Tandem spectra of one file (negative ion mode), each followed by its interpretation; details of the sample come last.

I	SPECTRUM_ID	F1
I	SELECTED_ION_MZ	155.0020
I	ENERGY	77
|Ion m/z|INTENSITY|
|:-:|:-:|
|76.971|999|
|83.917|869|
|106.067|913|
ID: Best ion formula, uncertain: C3H7O5S-. Retention 9.8 min.

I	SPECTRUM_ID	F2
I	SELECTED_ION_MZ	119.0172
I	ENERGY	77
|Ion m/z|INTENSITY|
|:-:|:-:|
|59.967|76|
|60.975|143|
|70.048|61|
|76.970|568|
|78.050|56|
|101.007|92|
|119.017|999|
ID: Best ion formula, uncertain: C4H7O2S-. Likely class: Sulfonyls. Estimated probability 0.51. Retention 9.8 min.
Peak formulas, by exact mass: m/z 60.975 CHOS- (C3H6O lost); m/z 76.970 CHO2S- (C3H6 lost); m/z 101.007 C4H5OS- (H2O lost); m/z 119.017 precursor

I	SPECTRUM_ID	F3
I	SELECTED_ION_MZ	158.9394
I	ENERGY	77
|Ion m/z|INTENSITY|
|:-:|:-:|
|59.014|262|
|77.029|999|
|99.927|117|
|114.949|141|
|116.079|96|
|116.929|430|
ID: Likely inorganic or metal-containing ion. This scan alone may not settle the call. Estimated probability 0.78. The spectrum may be mixed. Retention 9.8 min.

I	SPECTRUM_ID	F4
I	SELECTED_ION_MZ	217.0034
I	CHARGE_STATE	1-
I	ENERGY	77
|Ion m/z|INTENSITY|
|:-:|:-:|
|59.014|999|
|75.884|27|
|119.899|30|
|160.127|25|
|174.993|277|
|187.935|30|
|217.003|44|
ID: Mass differences fit C2H2O to 174.993. Ranked ion formulas (unconfirmed): C4H11O6P2- (score 0.43, explains 70%); C5H5N4O4S- (score 0.09, explains 70%). Retention 9.9 min.

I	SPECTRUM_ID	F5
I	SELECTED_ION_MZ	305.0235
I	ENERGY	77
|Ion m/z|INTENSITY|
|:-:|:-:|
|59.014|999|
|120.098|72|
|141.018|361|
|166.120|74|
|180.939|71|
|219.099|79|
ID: Likely salt cluster ion: C8H12O8Na3-. This scan alone may not settle the call. Estimated probability 0.95. Retention 9.9 min.

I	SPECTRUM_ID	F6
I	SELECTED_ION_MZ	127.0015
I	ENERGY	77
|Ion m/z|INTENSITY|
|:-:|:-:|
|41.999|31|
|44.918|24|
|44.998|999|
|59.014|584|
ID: Likely salt cluster ion: C3H4O4Na-. Estimated probability 0.97. Retention 9.9 min.

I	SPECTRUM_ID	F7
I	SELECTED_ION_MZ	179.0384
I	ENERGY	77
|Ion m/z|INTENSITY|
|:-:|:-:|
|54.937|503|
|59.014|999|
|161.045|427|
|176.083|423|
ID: Likely formula C6H12O4S ([M-H]-, ion C6H11O4S-). Much of the strong signal is not assigned to this ion. The spectrum may be mixed. Retention 9.9 min.

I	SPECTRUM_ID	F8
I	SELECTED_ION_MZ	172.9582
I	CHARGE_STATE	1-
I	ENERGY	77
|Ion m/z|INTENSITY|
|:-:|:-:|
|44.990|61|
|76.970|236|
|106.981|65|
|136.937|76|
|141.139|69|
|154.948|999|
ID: Ion formula C2H5O5S2-; adduct and structure open. This scan alone may not settle the call. Estimated probability 0.93. Retention 9.9 min.
Peak formulas, by exact mass: m/z 76.970 CHO2S- (CH4O3S lost); m/z 106.981 C2H3O3S- (H2O2S lost); m/z 136.937 C2HO3S2- (2 H2O lost); m/z 154.948 C2H3O4S2- (H2O lost)

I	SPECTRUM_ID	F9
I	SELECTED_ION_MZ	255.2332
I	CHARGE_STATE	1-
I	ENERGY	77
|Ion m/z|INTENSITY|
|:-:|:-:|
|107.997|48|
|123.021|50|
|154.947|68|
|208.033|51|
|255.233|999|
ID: Ion formula C16H31O2-; adduct and structure open. Retention 9.9 min.

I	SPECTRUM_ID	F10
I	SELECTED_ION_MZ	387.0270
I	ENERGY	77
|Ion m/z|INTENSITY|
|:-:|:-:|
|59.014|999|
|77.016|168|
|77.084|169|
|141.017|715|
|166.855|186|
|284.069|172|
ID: Likely salt cluster ion: C10H15O10Na4-. This scan alone may not settle the call. Estimated probability 0.82. Retention 9.9 min.

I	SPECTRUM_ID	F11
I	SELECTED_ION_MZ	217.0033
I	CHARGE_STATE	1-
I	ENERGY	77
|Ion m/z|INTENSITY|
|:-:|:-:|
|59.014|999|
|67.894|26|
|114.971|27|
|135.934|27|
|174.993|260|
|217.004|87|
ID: Mass differences fit C2H2O to 174.993. Ranked ion formulas (unconfirmed): C4H11O6P2- (score 0.35, explains 75%). Retention 9.9 min.

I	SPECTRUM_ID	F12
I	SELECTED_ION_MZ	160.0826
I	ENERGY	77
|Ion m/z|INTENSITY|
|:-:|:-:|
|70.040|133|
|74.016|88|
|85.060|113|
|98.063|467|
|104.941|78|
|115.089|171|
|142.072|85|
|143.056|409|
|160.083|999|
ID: Mass differences fit NH3 to 143.056, H2O to 142.072. Retention 9.9 min.

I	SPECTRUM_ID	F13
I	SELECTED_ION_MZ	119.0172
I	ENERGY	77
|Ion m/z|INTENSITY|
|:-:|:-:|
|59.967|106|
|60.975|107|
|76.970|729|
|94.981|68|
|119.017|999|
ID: Best ion formula, uncertain: C4H7O2S-. Estimated probability 0.51. The spectrum may be mixed. Retention 9.9 min.
Peak formulas, by exact mass: m/z 60.975 CHOS- (C3H6O lost); m/z 76.970 CHO2S- (C3H6 lost); m/z 119.017 precursor

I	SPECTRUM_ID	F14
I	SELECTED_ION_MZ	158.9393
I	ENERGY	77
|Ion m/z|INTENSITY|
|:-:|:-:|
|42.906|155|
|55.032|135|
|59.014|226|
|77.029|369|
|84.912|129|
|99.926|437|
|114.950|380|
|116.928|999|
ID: Likely inorganic or metal-containing ion. Estimated probability 0.80. Retention 9.9 min.

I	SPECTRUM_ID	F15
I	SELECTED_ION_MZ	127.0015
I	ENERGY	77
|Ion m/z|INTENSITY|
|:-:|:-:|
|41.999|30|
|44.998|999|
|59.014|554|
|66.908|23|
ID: Likely salt cluster ion: C3H4O4Na-. Estimated probability 0.97. Retention 9.9 min.

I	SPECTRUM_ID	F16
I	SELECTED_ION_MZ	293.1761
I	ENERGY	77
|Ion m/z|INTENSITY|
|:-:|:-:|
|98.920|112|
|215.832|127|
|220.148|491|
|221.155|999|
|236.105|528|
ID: Ranked ion formulas (unconfirmed): C17H25O4- (score 0.90, explains 78%). If right, neutral C15H22O2, [M+CH3COO]-. Retention 9.9 min.

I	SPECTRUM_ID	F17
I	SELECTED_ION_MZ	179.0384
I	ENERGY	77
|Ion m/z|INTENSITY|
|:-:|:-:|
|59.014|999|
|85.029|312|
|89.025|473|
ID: Likely formula C6H12O4S ([M-H]-, ion C6H11O4S-). Estimated probability 0.90. The spectrum may be mixed. Retention 9.9 min.
Ranked candidates for C6H12O4S [M-H]-: CC(O)(C=S)C(O)C(O)CO, p=14%; 3,4,5,6-tetrahydroxyhexane-2-thione, CC(=S)C(O)C(O)C(O)CO, p=5%; 5-(2-sulfanylethyl)oxolane-2,3,4-triol, OC1OC(CCS)C(O)C1O, p=3%; something else, p=78%
Peak formulas, by exact mass: m/z 59.014 C2H3O2-; m/z 85.029 C4H5O2- (C2H6O2S lost); m/z 89.025 C3H5O3- (C3H6OS lost)

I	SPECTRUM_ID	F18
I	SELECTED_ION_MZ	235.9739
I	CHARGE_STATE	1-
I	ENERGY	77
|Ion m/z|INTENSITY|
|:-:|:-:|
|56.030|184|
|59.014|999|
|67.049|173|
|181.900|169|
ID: Likely inorganic or metal-containing ion. This scan alone may not settle the call. Estimated probability 0.78. Retention 9.9 min.

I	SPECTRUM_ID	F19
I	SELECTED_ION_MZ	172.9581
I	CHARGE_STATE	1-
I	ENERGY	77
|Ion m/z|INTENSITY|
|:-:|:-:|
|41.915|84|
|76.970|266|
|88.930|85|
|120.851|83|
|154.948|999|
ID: Ion formula C2H5O5S2-; adduct and structure open. This scan alone may not settle the call. Estimated probability 0.96. Retention 9.9 min.
Peak formulas, by exact mass: m/z 76.970 CHO2S- (CH4O3S lost); m/z 154.948 C2H3O4S2- (H2O lost)

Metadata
Source: Escherichia coli
Acquired on: Thermo Orbitrap Exploris 240
Material: bacterial cell pellet
Dose: 4x MIC
Strain: clinical isolate
Time: 4 h
Study: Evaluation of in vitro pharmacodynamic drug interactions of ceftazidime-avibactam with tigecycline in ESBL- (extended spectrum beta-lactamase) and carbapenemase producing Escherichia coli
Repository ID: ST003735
